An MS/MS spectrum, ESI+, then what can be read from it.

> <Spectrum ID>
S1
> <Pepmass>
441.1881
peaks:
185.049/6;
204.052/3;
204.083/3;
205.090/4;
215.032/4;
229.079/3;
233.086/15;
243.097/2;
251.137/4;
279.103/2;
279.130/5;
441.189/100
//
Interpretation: Not annotated. Elutes at 2.6 min.

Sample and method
Sample origin: Homo sapiens
Instrument: maXis
Preparation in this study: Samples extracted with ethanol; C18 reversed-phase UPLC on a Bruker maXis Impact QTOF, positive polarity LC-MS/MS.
Material: oral cavity swab
Clinical group: healthy late preterm infant
Method: C18 RP-UPLC maXis Impact positive mode
Tags: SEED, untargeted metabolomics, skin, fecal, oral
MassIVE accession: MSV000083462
